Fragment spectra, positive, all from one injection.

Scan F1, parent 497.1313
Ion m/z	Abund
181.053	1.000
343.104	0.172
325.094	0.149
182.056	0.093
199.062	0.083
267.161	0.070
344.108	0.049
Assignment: Composition C22H25O13+; not identified further. A better scan would help confirm this. Much of the strong signal is not assigned to this ion. Observed at 175 s.

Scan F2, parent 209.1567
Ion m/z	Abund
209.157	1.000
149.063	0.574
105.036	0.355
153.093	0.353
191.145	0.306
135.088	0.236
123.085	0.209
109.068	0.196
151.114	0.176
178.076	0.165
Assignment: Tentative composition C13H21O2+. A better scan would help confirm this. Observed at 175 s.

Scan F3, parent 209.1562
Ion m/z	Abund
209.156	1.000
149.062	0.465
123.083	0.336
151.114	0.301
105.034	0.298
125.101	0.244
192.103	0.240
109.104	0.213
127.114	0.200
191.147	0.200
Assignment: Tentative composition C13H21O2+. Observed at 177 s.

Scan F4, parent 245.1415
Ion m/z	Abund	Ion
245.142	1.000	C12H21O5+ (precursor)
227.130	0.341	C12H19O4+ loss of H2O
125.099	0.193	C8H13O+ loss of C4H8O4
97.104	0.178
189.115	0.159	C9H17O4+ loss of C3H4O
171.105	0.147	C9H15O3+ loss of C3H6O2
183.104	0.091	C10H15O3+ loss of C2H6O2
224.099	0.066
153.095	0.064
214.086	0.063
Assignment: Tentative composition C12H21O5+. Observed at 179 s.

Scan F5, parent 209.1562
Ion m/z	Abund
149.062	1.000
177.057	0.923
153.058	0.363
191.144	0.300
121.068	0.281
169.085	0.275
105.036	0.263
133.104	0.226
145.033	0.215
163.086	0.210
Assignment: Composition C13H21O2+; not identified further. A better scan would help confirm this. Observed at 181 s.

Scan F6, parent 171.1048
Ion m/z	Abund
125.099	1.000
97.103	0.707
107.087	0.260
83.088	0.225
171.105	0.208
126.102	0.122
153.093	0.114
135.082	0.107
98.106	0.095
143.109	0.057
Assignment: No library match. No confident formula. Losses from the precursor: CH2O2 to 125.099, C2H2O3 to 97.103. Small ions: 107.087 C8H11+, 97.103 C7H13+, 83.088 C6H11+. Observed at 183 s.

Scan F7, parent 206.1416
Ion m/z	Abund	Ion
189.115	1.000	C9H17O4+ loss of NH3
171.104	0.376	C9H15O3+ loss of H2O + NH3
125.099	0.346	C8H13O+ loss of CH7NO3
190.065	0.339
173.062	0.235
145.069	0.158
190.120	0.105
97.103	0.103	C7H13+ loss of C2H7NO4
155.063	0.091
206.143	0.089	C9H20NO4+ (precursor)
Assignment: [M+NH4]+ of C9H16O4, probably Azelaic acid, O=C(O)CCCCCCCC(=O)O. Likely class: Fatty Acyls. Observed at 184 s.
Possible structures for C9H16O4 [M+NH4]+ (probability): Azelaic acid, O=C(O)CCCCCCCC(=O)O (81%) | something else (19%)

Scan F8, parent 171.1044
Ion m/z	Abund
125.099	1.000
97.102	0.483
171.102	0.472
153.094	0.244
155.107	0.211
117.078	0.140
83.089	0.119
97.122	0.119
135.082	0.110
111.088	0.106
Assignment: Tentative composition C9H15O3+. May be an in-source fragment. Observed at 188 s.

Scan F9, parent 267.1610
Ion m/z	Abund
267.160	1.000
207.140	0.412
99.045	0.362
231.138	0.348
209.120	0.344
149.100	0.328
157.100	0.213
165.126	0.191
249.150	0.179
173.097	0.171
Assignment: Composition C15H23O4+; not identified further. Observed at 192 s.

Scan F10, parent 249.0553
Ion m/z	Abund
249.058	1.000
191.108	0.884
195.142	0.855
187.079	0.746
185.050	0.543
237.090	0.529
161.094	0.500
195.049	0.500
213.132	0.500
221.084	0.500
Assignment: Tentative composition C11H14KO4+. This ion alone may not settle the call. Much of the strong signal is not assigned to this ion. Observed at 197 s.

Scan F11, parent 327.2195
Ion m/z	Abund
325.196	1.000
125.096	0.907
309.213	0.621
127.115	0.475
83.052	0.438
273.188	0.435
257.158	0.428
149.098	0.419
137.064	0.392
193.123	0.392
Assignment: Tentative composition C18H31O5+. A better scan would help confirm this. Observed at 198 s.

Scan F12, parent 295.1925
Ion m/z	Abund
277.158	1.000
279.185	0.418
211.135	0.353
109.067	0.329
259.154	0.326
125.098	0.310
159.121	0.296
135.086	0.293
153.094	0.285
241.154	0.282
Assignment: Tentative composition C17H27O4+. A better scan would help confirm this. Much of the strong signal is not assigned to this ion. Observed at 201 s.

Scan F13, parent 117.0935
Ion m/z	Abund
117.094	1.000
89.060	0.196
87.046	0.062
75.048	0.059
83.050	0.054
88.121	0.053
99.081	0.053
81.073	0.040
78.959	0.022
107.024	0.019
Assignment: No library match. No confident formula. Losses from the precursor: 2 H2O to 81.073. Small ions: 89.060 C4H9O2+, 87.046 C4H7O2+. Possible markers: 89.060 (polyethylene glycol unit). Observed at 202 s.

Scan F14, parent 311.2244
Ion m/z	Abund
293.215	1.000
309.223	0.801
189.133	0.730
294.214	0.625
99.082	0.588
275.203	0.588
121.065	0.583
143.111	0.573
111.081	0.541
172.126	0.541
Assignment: Tentative composition C18H31O4+. Much of the strong signal is not assigned to this ion. Observed at 202 s.

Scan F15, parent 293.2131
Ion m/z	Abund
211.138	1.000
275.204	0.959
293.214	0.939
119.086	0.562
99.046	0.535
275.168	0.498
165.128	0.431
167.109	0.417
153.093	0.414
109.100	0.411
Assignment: Tentative composition C18H29O3+. Observed at 204 s.

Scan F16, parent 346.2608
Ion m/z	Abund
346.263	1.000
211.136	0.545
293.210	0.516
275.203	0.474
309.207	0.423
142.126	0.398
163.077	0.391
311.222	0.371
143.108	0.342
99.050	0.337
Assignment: Tentative composition C18H36NO5+. A better scan would help confirm this. Observed at 206 s.

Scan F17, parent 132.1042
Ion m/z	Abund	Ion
86.099	1.000	C5H12N+ loss of CH2O2
132.104	0.900	C6H14NO2+ (precursor)
87.100	0.254
113.966	0.166
113.070	0.147
101.065	0.145
97.994	0.138
98.017	0.133
Assignment: [M+H]+ of C6H13NO2; a weak lead is Leucine, CC(C)CC(N)C(=O)O or something close to it. Likely class: Carboxylic acids and derivatives. A better scan would help confirm this. Observed at 208 s.
Possible structures for C6H13NO2 [M+H]+ (probability): Leucine, CC(C)CC(N)C(=O)O (52%) | Isoleucine, CCC(C)C(N)C(=O)O (6%) | something else (42%)

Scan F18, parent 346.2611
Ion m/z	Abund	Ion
346.261	1.000	C18H36NO5+ (precursor)
155.109	0.225	C9H15O2+ loss of C9H21NO3
173.120	0.121	C9H17O3+ loss of C9H19NO2
160.135	0.083	C8H18NO2+ loss of C10H18O3
113.098	0.081	C7H13O+
211.135	0.077
109.103	0.065	C8H13+
137.099	0.063
95.088	0.062
311.224	0.058	C18H31O4+ loss of H2O + NH3
Assignment: Tentative composition C18H36NO5+. Observed at 212 s.

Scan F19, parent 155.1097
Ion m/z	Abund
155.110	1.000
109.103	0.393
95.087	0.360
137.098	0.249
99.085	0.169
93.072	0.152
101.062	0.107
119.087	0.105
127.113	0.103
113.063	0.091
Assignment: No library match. No confident formula. Losses from the precursor: H2O to 137.098, C3H6 to 113.063, CH2O2 to 109.103. Small ions: 109.103 C8H13+, 95.087 C7H11+, 93.072 C7H9+. Observed at 213 s.

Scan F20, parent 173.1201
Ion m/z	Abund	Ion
155.110	1.000	C9H15O2+ loss of H2O
95.087	0.683	C7H11+ loss of C2H6O3
137.099	0.678	C9H13O+ loss of 2 H2O
113.098	0.667	C7H13O+ loss of C2H4O2
109.102	0.293	C8H13+ loss of CH2O2 + H2O
132.004	0.286
105.033	0.205
149.027	0.200
89.029	0.174
173.122	0.171
Assignment: Tentative composition C9H17O3+. Observed at 213 s.

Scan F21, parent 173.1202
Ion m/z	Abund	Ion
155.108	1.000	C9H15O2+ loss of H2O
113.097	0.576	C7H13O+ loss of C2H4O2
95.088	0.524	C7H11+ loss of C2H6O3
137.097	0.493	C9H13O+ loss of 2 H2O
127.114	0.303	C8H15O+ loss of CH2O2
93.080	0.299
84.963	0.294
96.092	0.281
114.103	0.264
101.022	0.260
Assignment: C9H17O3+; most likely C9H16O3 as [M+H]+. No structure assigned. A better scan would help confirm this. Observed at 215 s.

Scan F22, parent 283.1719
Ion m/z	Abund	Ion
107.051	1.000	C7H7O+ loss of C12H16O
283.170	0.361	C19H23O2+ (precursor)
189.130	0.244	C13H17O+ loss of C6H6O
108.055	0.085
133.067	0.083	C9H9O+ loss of C10H14O
211.074	0.079
190.136	0.076
267.161	0.073
149.107	0.070
213.105	0.068
Assignment: Tentative composition C19H23O2+. Observed at 219 s.

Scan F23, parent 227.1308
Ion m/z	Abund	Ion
227.131	1.000	C12H19O4+ (precursor)
209.119	0.264	C12H17O3+ loss of H2O
163.115	0.256
135.119	0.170	C10H15+ loss of C2H4O4
181.123	0.114	C11H17O2+ loss of CH2O2
149.063	0.111
145.106	0.103
121.103	0.077	C9H13+ loss of C3H6O4
95.087	0.076	C7H11+ loss of C5H8O4
119.087	0.069	C9H11+ loss of C3H8O4
Assignment: C12H19O4+; most likely C12H18O4 as [M+H]+. No structure assigned. Observed at 219 s.

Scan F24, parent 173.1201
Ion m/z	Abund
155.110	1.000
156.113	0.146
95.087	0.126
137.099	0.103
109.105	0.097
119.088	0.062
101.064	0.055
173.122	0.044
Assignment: Tentative composition C9H17O3+. A better scan would help confirm this. Observed at 222 s.

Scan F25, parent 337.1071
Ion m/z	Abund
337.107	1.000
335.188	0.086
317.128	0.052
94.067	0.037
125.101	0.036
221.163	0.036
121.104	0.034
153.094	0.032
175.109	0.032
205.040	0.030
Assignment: Composition C18H18NaO5+; not identified further. This ion alone may not settle the call. Observed at 222 s.

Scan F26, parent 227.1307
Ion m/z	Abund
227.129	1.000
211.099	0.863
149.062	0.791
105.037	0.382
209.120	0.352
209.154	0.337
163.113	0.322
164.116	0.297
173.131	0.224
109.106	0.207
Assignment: Composition C12H19O4+; not identified further. A better scan would help confirm this. Observed at 222 s.

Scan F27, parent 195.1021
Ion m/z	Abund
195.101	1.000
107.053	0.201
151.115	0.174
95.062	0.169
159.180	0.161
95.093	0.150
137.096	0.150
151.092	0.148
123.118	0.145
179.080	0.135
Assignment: Tentative composition C11H15O3+. A better scan would help confirm this. Observed at 223 s.

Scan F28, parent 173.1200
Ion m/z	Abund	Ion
155.109	1.000	C9H15O2+ loss of H2O
95.089	0.483
109.102	0.244	C8H13+ loss of CH2O2 + H2O
119.087	0.216	C9H11+ loss of 3 H2O
137.096	0.204	C9H13O+ loss of 2 H2O
91.056	0.202	C7H7+ loss of C2H10O3
156.115	0.187
113.066	0.179
155.135	0.161
85.029	0.145	C4H5O2+ loss of C5H12O
Assignment: C9H17O3+; most likely C9H16O3 as [M+H]+. No structure assigned. Observed at 225 s.
Possible structures for C9H16O3 [M+H]+ (probability): 4-oxononanoic acid, CCCCCC(=O)CCC(=O)O (19%) | 6-(2-hydroxybutyl)oxan-2-one, CCC(O)CC1CCCC(=O)O1 (6%) | something else (75%)

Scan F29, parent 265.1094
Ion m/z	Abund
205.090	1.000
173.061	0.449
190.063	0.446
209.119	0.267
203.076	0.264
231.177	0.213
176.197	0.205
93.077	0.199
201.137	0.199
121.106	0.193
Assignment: Composition C14H17O5+; not identified further. Much of the strong signal is not assigned to this ion. Observed at 227 s.

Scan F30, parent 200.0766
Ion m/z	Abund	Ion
155.019	1.000	C7H7O2S+ loss of C2H7N
200.077	0.932	C9H14NO2S+ (precursor)
91.056	0.241	C7H7+ loss of C2H7NO2S
156.021	0.186
106.044	0.139
119.063	0.110
92.060	0.075
157.013	0.055
179.098	0.055
149.146	0.051
Assignment: Tentative composition C9H14NO2S+. Observed at 227 s.

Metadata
Sample origin: Homo sapiens
Acquired on: maXis
Study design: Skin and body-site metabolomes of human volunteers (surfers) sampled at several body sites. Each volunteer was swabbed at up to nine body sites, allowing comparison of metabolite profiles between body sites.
Preparation in this study: Swab samples, reversed-phase C18 column, positive ion mode LC-MS on a maXis qTOF instrument.
Method: C18 column, positive mode, maXis
Material: swab, eye
Dataset: Surferbiome Morocco
Repository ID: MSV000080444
